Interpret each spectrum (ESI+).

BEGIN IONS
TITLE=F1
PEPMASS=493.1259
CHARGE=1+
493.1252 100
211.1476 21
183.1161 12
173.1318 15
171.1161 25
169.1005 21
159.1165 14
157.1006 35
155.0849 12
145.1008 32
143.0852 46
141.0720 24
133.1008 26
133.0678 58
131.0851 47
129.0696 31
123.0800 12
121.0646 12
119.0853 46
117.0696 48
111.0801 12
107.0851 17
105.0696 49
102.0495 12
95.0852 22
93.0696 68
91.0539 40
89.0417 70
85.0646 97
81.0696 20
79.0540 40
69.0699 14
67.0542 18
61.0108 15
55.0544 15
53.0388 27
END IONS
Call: Small ions: 173.1318 C13H17+, 171.1161 C13H15+, 169.1005 C13H13+, 159.1165 C12H15+, 157.1006 C12H13+, 155.0849 C12H11+, 145.1008 C11H13+, 143.0852 C11H11+, 133.1008 C10H13+, 131.0851 C10H11+, 129.0696 C10H9+, 123.0800 C8H11O+, 121.0646 C8H9O+, 119.0853 C9H11+, 117.0696 C9H9+, 111.0801 C7H11O+, 107.0851 C8H11+, 105.0696 C8H9+, 95.0852 C7H11+, 93.0696 C7H9+, 91.0539 C7H7+, 85.0646 C5H9O+, 81.0696 C6H9+, 79.0540 C6H7+, 69.0699 C5H9+, 67.0542 C5H7+, 55.0544 C4H7+, 53.0388 C4H5+. No confident formula. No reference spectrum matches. RT 542 s.

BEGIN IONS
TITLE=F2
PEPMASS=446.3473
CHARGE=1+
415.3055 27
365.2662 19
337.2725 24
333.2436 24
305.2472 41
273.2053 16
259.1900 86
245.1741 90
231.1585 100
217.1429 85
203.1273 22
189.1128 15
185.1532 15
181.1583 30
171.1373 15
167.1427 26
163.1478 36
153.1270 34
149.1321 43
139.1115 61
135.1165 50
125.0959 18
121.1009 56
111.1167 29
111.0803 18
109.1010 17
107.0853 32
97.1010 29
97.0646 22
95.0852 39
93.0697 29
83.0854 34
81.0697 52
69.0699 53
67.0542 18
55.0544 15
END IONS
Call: Ion C24H48NO6+, likely [M+NH4]+ of C24H44O6; structure open. Likely class: Fatty Acyls. RT 724 s.
Peaks:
- m/z 415.3055 C23H43O6+ (loss of CH5N)
- m/z 337.2725 C21H37O3+
- m/z 273.2053 C15H29O4+
- m/z 259.1900 C14H27O4+
- m/z 245.1741 C13H25O4+
- m/z 231.1585 C12H23O4+
- m/z 217.1429 C11H21O4+
- m/z 203.1273 C10H19O4+
- m/z 185.1532 C11H21O2+
- m/z 181.1583 C12H21O+
- m/z 171.1373 C10H19O2+
- m/z 167.1427 C11H19O+
- m/z 163.1478 C12H19+
- m/z 153.1270 C10H17O+
- m/z 149.1321 C11H17+
- m/z 139.1115 C9H15O+
- m/z 135.1165 C10H15+
- m/z 125.0959 C8H13O+
- m/z 121.1009 C9H13+
- m/z 111.1167 C8H15+
- m/z 111.0803 C7H11O+
- m/z 109.1010 C8H13+
- m/z 107.0853 C8H11+
- m/z 97.1010 C7H13+
- m/z 97.0646 C6H9O+
- m/z 95.0852 C7H11+
- m/z 93.0697 C7H9+
- m/z 83.0854 C6H11+
- m/z 81.0697 C6H9+
- m/z 69.0699 C5H9+
- m/z 67.0542 C5H7+
- m/z 55.0544 C4H7+

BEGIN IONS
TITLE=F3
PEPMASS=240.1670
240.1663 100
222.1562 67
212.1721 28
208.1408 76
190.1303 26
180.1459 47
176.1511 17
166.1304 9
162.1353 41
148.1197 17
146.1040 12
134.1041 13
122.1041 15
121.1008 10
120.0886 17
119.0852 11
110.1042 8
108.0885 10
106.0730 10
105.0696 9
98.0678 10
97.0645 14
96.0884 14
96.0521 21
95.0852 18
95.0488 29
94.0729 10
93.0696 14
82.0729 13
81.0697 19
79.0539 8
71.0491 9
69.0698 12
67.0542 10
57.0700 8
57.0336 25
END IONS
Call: The ion is C14H23O3+. The selected precursor is its M+1 isotope peak. RT 580 s.

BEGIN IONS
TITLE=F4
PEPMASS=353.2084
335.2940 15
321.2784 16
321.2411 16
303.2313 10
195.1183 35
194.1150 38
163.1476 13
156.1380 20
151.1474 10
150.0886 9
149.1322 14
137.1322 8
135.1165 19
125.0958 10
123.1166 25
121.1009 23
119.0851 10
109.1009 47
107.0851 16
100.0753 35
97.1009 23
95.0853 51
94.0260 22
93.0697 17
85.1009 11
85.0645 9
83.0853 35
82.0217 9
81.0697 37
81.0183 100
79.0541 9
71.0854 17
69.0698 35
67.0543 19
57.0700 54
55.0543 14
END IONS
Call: Small ions: 163.1476 C12H19+, 156.1380 C9H18NO+, 151.1474 C11H19+, 149.1322 C11H17+, 137.1322 C10H17+, 135.1165 C10H15+, 125.0958 C8H13O+, 123.1166 C9H15+, 121.1009 C9H13+, 119.0851 C9H11+, 109.1009 C8H13+, 107.0851 C8H11+, 100.0753 C5H10NO+, 97.1009 C7H13+, 95.0853 C7H11+, 93.0697 C7H9+, 85.1009 C6H13+, 85.0645 C5H9O+, 83.0853 C6H11+, 81.0697 C6H9+, 79.0541 C6H7+, 71.0854 C5H11+, 69.0698 C5H9+, 67.0543 C5H7+, 57.0700 C4H9+, 55.0543 C4H7+. No confident formula. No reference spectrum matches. RT 716 s.

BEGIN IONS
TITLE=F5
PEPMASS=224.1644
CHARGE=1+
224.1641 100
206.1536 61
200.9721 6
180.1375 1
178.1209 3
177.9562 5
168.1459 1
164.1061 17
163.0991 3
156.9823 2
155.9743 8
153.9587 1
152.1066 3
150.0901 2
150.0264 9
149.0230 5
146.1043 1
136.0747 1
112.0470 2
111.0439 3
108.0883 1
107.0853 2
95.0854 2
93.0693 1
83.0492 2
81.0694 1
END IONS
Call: Ion C13H22NO2+, likely [M+H]+ of C13H21NO2; structure open. RT 511 s.
Peaks:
- m/z 224.1641 precursor
- m/z 206.1536 C13H20NO+ (loss of H2O)
- m/z 164.1061 C10H14NO+ (loss of C3H8O)
- m/z 152.1066 C9H14NO+ (loss of C4H8O)
- m/z 111.0439 C6H7O2+

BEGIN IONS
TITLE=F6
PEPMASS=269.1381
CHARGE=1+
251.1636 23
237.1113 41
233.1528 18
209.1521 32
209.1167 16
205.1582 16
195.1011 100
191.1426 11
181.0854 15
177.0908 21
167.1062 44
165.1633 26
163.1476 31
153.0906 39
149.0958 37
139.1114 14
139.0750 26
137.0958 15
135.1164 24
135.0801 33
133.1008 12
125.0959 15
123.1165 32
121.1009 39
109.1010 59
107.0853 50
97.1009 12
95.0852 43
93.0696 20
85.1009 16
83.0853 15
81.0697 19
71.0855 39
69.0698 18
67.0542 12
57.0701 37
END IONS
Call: Ion C14H21O5+, likely [M+H]+ of C14H20O5; structure open. RT 570 s.
Peaks:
- m/z 237.1113 C13H17O4+ (loss of CH4O)
- m/z 209.1167 C12H17O3+ (loss of C2H4O2)
- m/z 195.1011 C11H15O3+ (loss of C3H6O2)
- m/z 191.1426 C13H19O+ (loss of CH2O4)
- m/z 181.0854 C10H13O3+ (loss of C4H8O2)
- m/z 177.0908 C11H13O2+ (loss of C3H8O3)
- m/z 167.1062 C10H15O2+
- m/z 163.1476 C12H19+
- m/z 153.0906 C9H13O2+
- m/z 149.0958 C10H13O+
- m/z 139.1114 C9H15O+
- m/z 139.0750 C8H11O2+
- m/z 137.0958 C9H13O+
- m/z 135.1164 C10H15+
- m/z 135.0801 C9H11O+
- m/z 133.1008 C10H13+
- m/z 125.0959 C8H13O+
- m/z 123.1165 C9H15+
- m/z 121.1009 C9H13+
- m/z 109.1010 C8H13+
- m/z 107.0853 C8H11+
- m/z 97.1009 C7H13+
- m/z 95.0852 C7H11+
- m/z 93.0696 C7H9+
- m/z 85.1009 C6H13+
- m/z 83.0853 C6H11+
- m/z 81.0697 C6H9+
- m/z 71.0855 C5H11+
- m/z 69.0698 C5H9+
- m/z 67.0542 C5H7+
- m/z 57.0701 C4H9+

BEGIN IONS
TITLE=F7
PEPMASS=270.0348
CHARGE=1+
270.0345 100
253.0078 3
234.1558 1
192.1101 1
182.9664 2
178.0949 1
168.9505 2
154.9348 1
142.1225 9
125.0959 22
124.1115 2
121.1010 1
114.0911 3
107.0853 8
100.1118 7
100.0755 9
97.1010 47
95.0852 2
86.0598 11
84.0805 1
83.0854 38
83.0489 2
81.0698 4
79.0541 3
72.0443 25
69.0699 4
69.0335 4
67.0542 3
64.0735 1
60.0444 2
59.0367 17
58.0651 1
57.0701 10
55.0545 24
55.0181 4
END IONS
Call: Candidate ion formulas, none certain: C12H13ClNO2S+, score 0.89. The first would be C12H12ClNO2S as [M+H]+. Under C12H13ClNO2S+: fragment formulas: 253.0078 C12H10ClO2S+, 107.0853 C8H11+, 100.0755 C5H10NO+, 86.0598 C4H8NO+, 83.0854 C6H11+, 83.0489 C5H7O+, 81.0698 C6H9+, 79.0541 C6H7+, 72.0443 C3H6NO+, 69.0699 C5H9+, 69.0335 C4H5O+, 67.0542 C5H7+, 57.0701 C4H9+, 55.0545 C4H7+, 55.0181 C3H3O+. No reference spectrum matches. RT 501 s.

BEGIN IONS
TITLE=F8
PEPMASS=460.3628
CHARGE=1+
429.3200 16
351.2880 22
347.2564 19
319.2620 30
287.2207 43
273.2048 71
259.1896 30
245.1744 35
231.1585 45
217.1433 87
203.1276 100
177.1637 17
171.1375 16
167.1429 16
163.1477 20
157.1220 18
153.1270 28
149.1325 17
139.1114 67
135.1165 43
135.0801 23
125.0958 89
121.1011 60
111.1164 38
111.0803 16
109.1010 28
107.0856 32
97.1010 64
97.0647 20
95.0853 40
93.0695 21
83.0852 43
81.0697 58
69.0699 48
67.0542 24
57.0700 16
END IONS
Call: Ion C25H50NO6+, likely [M+NH4]+ of C25H46O6; structure open. RT 742 s.
Peaks:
- m/z 429.3200 C24H45O6+ (loss of CH5N)
- m/z 351.2880 C22H39O3+
- m/z 347.2564 C22H35O3+
- m/z 287.2207 C16H31O4+
- m/z 273.2048 C15H29O4+
- m/z 259.1896 C14H27O4+
- m/z 245.1744 C13H25O4+
- m/z 231.1585 C12H23O4+
- m/z 217.1433 C11H21O4+
- m/z 203.1276 C10H19O4+
- m/z 177.1637 C13H21+
- m/z 171.1375 C10H19O2+
- m/z 167.1429 C11H19O+
- m/z 163.1477 C12H19+
- m/z 157.1220 C9H17O2+
- m/z 153.1270 C10H17O+
- m/z 149.1325 C11H17+
- m/z 139.1114 C9H15O+
- m/z 135.1165 C10H15+
- m/z 135.0801 C9H11O+
- m/z 125.0958 C8H13O+
- m/z 121.1011 C9H13+
- m/z 111.1164 C8H15+
- m/z 111.0803 C7H11O+
- m/z 109.1010 C8H13+
- m/z 107.0856 C8H11+
- m/z 97.1010 C7H13+
- m/z 97.0647 C6H9O+
- m/z 95.0853 C7H11+
- m/z 93.0695 C7H9+
- m/z 83.0852 C6H11+
- m/z 81.0697 C6H9+
- m/z 69.0699 C5H9+
- m/z 67.0542 C5H7+
- m/z 57.0700 C4H9+

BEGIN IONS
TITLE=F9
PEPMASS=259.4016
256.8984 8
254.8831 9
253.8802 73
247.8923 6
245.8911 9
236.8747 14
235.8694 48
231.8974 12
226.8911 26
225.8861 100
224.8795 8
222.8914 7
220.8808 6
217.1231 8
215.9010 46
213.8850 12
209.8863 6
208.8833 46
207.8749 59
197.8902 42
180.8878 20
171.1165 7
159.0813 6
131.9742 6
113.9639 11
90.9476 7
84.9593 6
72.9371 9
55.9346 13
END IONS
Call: Reads as inorganic or metal-containing ion. RT 938 s.

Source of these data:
Source given for the study: environmental samples
Study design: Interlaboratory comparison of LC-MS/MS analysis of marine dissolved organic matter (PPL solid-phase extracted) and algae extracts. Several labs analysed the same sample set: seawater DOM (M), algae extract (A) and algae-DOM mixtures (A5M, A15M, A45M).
Sample metadata: extract: PPL solid-phase extraction; method: laboratory 16; material: algae extract 5% in marine DOM
Data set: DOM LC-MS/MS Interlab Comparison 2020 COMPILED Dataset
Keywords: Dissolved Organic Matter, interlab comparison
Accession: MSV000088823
